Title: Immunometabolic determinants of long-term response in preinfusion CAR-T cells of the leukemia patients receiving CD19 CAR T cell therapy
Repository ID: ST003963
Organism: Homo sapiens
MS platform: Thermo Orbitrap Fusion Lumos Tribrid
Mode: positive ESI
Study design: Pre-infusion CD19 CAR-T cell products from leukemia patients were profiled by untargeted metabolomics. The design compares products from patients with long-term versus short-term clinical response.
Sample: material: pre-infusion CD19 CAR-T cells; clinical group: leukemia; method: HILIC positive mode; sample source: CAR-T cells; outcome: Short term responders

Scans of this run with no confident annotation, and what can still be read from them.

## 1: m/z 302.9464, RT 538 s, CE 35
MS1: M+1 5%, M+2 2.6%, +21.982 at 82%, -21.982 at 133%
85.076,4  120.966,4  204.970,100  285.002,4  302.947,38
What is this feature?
Reads as inorganic or metal-containing ion.

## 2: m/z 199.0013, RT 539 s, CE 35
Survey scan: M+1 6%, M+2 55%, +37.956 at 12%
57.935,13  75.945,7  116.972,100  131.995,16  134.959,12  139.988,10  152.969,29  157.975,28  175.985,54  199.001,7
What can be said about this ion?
Reads as inorganic or metal-containing ion.

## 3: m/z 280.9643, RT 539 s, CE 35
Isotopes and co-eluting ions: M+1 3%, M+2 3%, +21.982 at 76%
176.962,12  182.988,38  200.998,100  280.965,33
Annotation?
Precursor loses HPO3 to 200.998, H3PO4 to 182.988. Ranked ion formulas (unconfirmed): C4H11O8P2S+ (score 0.41, explains 82%).

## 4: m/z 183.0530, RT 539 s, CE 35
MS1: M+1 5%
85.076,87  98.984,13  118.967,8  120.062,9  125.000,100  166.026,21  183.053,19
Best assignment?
Ion formula probably C4H12N2O4P+.
Peak formulas, by exact mass: 85.076 C4H9N2+; 98.984 H4O4P+; 125.000 C2H6O4P+; 166.026 C4H9NO4P+; 183.053 precursor

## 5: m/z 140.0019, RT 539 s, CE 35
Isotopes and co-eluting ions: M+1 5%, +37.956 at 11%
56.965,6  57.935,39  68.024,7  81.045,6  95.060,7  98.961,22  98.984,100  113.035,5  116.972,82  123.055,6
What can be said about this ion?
Reads as inorganic or metal-containing ion.

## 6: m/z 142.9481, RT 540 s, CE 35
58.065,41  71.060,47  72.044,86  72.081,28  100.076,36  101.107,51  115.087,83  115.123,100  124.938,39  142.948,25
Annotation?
Precursor loses H2O to 124.938.

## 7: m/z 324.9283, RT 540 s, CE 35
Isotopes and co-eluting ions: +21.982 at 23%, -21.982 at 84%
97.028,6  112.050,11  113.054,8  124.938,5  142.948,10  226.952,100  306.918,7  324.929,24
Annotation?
Reads as inorganic or metal-containing ion. A better scan would help confirm this.

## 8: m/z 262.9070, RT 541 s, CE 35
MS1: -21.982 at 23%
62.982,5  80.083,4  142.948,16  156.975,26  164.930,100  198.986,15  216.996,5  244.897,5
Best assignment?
Reads as inorganic or metal-containing ion.

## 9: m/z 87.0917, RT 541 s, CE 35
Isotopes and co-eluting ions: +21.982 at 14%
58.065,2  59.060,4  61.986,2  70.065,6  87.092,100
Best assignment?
Ion C4H11N2+, likely [M+H]+ of C4H10N2; structure open.
Peak formulas, by exact mass: 58.065 C3H8N+; 59.060 C2H7N2+; 70.065 C4H8N+; 87.092 precursor
Chance of each structure for C4H10N2 [M+H]+: Piperazine, C1CNCCN1 0.37; 3-methylazetidin-2-amine, CC1CNC1N 0.19; 2-methylazetidin-2-amine, CC1(N)CCN1 0.05; none of these 0.39

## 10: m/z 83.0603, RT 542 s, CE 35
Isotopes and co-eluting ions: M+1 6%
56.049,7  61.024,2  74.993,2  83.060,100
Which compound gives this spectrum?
Ion C4H7N2+, likely [M+H]+ of C4H6N2; structure open. Likely class: Azoles.
Peak formulas, by exact mass: 56.049 C3H6N+; 83.060 precursor
Chance of each structure for C4H6N2 [M+H]+: Fomepizole, Cc1cn[nH]c1 0.41; 1-Methylimidazole, Cn1ccnc1 0.13; 4-methylimidazole, Cc1cnc[nH]1 0.05; none of these 0.41

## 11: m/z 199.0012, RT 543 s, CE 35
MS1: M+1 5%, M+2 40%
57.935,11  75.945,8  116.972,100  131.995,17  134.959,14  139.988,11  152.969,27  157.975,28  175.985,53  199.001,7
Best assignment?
Reads as inorganic or metal-containing ion.

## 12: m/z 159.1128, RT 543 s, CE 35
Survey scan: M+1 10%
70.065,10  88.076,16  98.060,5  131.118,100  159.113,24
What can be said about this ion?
[M+H]+ of C7H14N2O2, probably 4-(2-hydroxyethyl)piperazine-1-carbaldehyde, O=CN1CCN(CCO)CC1. Likely class: Diazinanes.
Peak formulas, by exact mass: 70.065 C4H8N+; 88.076 C4H10NO+; 98.060 C5H8NO+; 131.118 C6H15N2O+; 159.113 precursor
Chance of each structure for C7H14N2O2 [M+H]+: 4-(2-hydroxyethyl)piperazine-1-carbaldehyde, O=CN1CCN(CCO)CC1 0.74; 1-(2-hydroxyethyl)-3-methylpiperazin-2-one, CC1NCCN(CCO)C1=O 0.03; none of these 0.23

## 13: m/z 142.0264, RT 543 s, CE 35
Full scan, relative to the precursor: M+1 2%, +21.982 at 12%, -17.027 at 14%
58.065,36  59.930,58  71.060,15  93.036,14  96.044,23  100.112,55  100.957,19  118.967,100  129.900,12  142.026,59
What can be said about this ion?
Reads as inorganic or metal-containing ion.

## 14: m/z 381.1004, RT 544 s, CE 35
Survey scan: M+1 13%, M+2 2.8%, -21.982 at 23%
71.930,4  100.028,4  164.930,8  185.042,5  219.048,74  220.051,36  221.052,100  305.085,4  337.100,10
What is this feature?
Ion formula probably C12H22NaO12+.

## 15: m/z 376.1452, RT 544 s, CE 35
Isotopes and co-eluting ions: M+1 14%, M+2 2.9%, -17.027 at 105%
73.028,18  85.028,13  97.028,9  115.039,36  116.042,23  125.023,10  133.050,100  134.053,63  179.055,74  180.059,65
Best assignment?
[M+NH4]+ of C12H22O12; probably Lactobionic acid, O=C(O)C(O)C(O)C(OC1OC(CO)C(O)C(O)C1O)C(O)CO or a near isomer.
Peak formulas, by exact mass: 73.028 C3H5O2+; 85.028 C4H5O2+; 97.028 C5H5O2+; 115.039 C5H7O3+; 125.023 C6H5O3+; 133.050 C5H9O4+; 179.055 C6H11O6+
Chance of each structure for C12H22O12 [M+NH4]+: Lactobionic acid, O=C(O)C(O)C(O)C(OC1OC(CO)C(O)C(O)C1O)C(O)CO 0.72; O=C(O)C(O)C(O)C(OC1OC(O)C(CO)C(O)C1O)C(O)CO 0.03; none of these 0.25

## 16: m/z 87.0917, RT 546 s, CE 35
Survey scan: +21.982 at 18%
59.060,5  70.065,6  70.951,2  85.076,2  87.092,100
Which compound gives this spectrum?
[M+H]+ of C4H10N2, probably Piperazine, C1CNCCN1.
Peak formulas, by exact mass: 59.060 C2H7N2+; 70.065 C4H8N+; 87.092 precursor
Chance of each structure for C4H10N2 [M+H]+: Piperazine, C1CNCCN1 0.80; none of these 0.20

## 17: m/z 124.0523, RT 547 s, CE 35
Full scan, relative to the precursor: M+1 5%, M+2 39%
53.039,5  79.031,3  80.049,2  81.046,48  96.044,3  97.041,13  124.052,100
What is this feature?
Precursor loses HCN to 97.041, HNCO to 81.046. Fragments with one fitting formula: 96.044 C5H6NO+, 53.039 C4H5+.

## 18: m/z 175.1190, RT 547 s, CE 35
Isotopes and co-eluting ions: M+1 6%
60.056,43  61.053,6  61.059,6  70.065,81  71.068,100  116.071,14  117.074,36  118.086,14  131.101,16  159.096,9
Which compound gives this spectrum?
The ion is C6H15N4O2+. Likely class: Carboxylic acids and derivatives.
Peak formulas, by exact mass: 70.065 C4H8N+; 116.071 C5H10NO2+; 118.086 C5H12NO2+

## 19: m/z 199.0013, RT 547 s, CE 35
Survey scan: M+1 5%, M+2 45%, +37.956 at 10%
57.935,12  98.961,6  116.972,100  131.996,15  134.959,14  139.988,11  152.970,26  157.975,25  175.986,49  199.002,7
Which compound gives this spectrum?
Reads as inorganic or metal-containing ion.

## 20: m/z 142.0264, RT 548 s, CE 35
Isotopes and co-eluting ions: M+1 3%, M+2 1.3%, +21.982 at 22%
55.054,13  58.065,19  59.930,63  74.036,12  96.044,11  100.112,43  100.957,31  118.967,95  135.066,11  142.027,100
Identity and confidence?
Reads as inorganic or metal-containing ion.

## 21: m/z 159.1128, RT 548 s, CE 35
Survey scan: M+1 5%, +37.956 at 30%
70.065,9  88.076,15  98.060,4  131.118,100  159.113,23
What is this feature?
[M+H]+ of C7H14N2O2, probably 4-(2-hydroxyethyl)piperazine-1-carbaldehyde, O=CN1CCN(CCO)CC1. Likely class: Diazinanes.
Peak formulas, by exact mass: 70.065 C4H8N+; 88.076 C4H10NO+; 98.060 C5H8NO+; 131.118 C6H15N2O+; 159.113 precursor
Chance of each structure for C7H14N2O2 [M+H]+: 4-(2-hydroxyethyl)piperazine-1-carbaldehyde, O=CN1CCN(CCO)CC1 0.74; 1-(2-hydroxyethyl)-3-methylpiperazin-2-one, CC1NCCN(CCO)C1=O 0.03; none of these 0.23

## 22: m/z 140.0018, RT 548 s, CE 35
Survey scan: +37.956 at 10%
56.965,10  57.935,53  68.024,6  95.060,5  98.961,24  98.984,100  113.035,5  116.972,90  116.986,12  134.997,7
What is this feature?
Reads as inorganic or metal-containing ion.

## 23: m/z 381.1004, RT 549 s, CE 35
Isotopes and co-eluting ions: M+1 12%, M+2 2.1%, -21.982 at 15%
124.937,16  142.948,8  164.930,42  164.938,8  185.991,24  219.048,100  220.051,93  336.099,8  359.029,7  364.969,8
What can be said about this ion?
[M+Na]+ of C12H22O12; a weak lead is Lactobionic acid, O=C(O)C(O)C(O)C(OC1OC(CO)C(O)C(O)C1O)C(O)CO or something close to it. Much of the strong signal is not assigned to this ion.

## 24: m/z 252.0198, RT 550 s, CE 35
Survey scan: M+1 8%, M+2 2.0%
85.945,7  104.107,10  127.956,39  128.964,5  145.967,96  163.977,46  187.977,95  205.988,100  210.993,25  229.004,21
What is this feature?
Reads as inorganic or metal-containing ion.

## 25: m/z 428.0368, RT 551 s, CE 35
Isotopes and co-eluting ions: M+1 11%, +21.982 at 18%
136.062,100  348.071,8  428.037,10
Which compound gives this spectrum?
[M+H]+ of C10H15N5O10P2; best candidate, uncertain: Adenosine 5'-diphosphate, Nc1ncnc2c1ncn2C1OC(COP(=O)(O)OP(=O)(O)O)C(O)C1O. Likely class: Purine nucleotides.
Peak formulas, by exact mass: 136.062 C5H6N5+; 348.071 C10H15N5O7P+; 428.037 precursor
Chance of each structure for C10H15N5O10P2 [M+H]+: Adenosine 5'-diphosphate, Nc1ncnc2c1ncn2C1OC(COP(=O)(O)OP(=O)(O)O)C(O)C1O 0.61; Adenosine 3',5'-diphosphate, Nc1ncnc2c1ncn2C1OC(COP(=O)(O)O)C(OP(=O)(O)O)C1O 0.05; none of these 0.34

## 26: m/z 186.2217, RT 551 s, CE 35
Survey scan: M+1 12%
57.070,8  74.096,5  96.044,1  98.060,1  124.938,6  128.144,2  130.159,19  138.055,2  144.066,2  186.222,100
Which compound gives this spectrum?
The ion is C12H28N+. Likely class: Organonitrogen compounds. A better scan would help confirm this.
Peak formulas, by exact mass: 57.070 C4H9+; 74.096 C4H12N+; 128.144 C8H18N+; 130.159 C8H20N+; 186.222 precursor

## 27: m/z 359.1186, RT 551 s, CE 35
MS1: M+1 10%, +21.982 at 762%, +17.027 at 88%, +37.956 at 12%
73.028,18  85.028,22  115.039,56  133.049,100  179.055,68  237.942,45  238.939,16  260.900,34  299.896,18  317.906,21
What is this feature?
[M+H]+ of C12H22O12; probably Lactobionic acid, O=C(O)C(O)C(O)C(OC1OC(CO)C(O)C(O)C1O)C(O)CO or a near isomer. Likely class: Fatty Acyls. A better scan would help confirm this.
Peak formulas, by exact mass: 73.028 C3H5O2+; 85.028 C4H5O2+; 115.039 C5H7O3+; 133.049 C5H9O4+; 179.055 C6H11O6+
Chance of each structure for C12H22O12 [M+H]+: Lactobionic acid, O=C(O)C(O)C(O)C(OC1OC(CO)C(O)C(O)C1O)C(O)CO 0.30; melibionic acid, O=C(O)C(O)C(O)C(O)C(O)COC1OC(CO)C(O)C(O)C1O 0.05; none of these 0.65

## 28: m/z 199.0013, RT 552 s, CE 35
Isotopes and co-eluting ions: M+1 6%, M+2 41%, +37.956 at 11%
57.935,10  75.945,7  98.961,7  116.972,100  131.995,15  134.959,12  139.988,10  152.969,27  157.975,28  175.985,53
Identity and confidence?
Reads as inorganic or metal-containing ion.

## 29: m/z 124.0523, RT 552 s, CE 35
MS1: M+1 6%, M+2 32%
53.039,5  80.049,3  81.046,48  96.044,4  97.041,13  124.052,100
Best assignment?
Precursor loses HCN to 97.041, HNCO to 81.046. Fragments with one fitting formula: 96.044 C5H6NO+, 80.049 C5H6N+, 53.039 C4H5+.

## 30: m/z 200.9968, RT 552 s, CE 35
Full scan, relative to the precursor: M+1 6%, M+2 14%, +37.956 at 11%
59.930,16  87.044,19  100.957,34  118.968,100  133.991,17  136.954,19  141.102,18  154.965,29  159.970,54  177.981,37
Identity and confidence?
Reads as inorganic or metal-containing ion.
